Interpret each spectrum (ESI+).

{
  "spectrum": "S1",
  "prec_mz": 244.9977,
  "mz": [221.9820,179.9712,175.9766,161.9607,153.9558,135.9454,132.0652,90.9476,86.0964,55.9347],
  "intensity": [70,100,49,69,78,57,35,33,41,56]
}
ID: Reads as inorganic or metal-containing ion. RT = 1.1 min

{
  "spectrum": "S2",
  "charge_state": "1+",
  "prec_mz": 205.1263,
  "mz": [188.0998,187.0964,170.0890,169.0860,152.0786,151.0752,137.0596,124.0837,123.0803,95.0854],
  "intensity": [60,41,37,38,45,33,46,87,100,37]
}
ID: Likely formula C9H14O4 ([M+NH4]+, ion C9H18NO4+). What was isolated is the M+1 isotope of that ion. RT = 3.7 min

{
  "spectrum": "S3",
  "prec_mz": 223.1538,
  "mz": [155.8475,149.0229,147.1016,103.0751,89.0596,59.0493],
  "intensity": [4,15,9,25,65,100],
  "ion": ["","","C7H15O3+ (C3H8O2 lost)","C5H11O2+","C4H9O2+","C3H7O+"]
}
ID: [M+H]+ of C10H22O5; probably Tetraglyme, COCCOCCOCCOCCOC or a near isomer. Likely class: Organooxygen compounds. RT = 3.7 min.
Chance of each structure for C10H22O5 [M+H]+: Tetraglyme, COCCOCCOCCOCCOC 39% | CC(O)COC(C)COCCOCCO (in silico) 4% | something else 57%

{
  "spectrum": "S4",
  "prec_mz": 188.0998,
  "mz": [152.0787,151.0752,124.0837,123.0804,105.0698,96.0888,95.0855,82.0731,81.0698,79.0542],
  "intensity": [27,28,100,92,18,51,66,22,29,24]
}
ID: The ion is C9H15O4+. What was isolated is the M+1 isotope of that ion. RT = 4.6 min

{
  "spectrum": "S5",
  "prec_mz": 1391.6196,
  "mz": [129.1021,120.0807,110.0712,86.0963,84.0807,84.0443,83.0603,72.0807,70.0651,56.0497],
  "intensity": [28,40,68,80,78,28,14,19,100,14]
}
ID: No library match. No formula scored well. By mass alone: 129.1021 C6H13N2O+, 120.0807 C8H10N+, 110.0712 C5H8N3+, 86.0963 C5H12N+, 84.0807 C5H10N+, 84.0443 C4H6NO+, 83.0603 C4H7N2+, 72.0807 C4H10N+, 70.0651 C4H8N+, 56.0497 C3H6N+. RT = 4.7 min

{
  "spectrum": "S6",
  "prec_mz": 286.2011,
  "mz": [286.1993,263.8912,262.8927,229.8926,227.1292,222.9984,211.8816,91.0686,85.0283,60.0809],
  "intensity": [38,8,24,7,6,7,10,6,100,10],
  "ion": ["C15H28NO4+ precursor","","","","","","","","C4H5O2+","C3H10N+"]
}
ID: The ion is C15H28NO4+. Likely class: Fatty Acyls. A better scan would help confirm this. RT = 4.7 min

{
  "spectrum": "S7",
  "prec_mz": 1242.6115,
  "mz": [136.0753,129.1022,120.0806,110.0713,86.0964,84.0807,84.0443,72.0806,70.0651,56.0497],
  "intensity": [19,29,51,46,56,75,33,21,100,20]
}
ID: Best ion formula, uncertain: C63H81N14O13+. What was isolated is the M+1 isotope of that ion. RT = 4.7 min

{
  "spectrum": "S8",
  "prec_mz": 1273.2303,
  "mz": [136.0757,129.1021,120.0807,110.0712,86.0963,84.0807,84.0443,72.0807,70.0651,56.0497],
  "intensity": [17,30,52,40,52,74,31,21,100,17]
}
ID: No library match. No formula scored well. By mass alone: 136.0757 C8H10NO+, 129.1021 C6H13N2O+, 120.0807 C8H10N+, 110.0712 C5H8N3+, 86.0963 C5H12N+, 84.0807 C5H10N+, 84.0443 C4H6NO+, 72.0807 C4H10N+, 70.0651 C4H8N+, 56.0497 C3H6N+. RT = 4.7 min

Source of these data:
Organism: Mus musculus
Acquired on: Q Exactive
Study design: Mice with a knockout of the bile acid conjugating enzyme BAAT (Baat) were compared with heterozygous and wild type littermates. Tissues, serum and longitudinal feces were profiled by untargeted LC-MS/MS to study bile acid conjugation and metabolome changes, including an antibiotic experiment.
Extract: 70% methanol
Material: blood serum
Genotype: wild type
Project: BAAT knockout mouse metabolome
Keywords: Mouse, bile acid, BAAT
MassIVE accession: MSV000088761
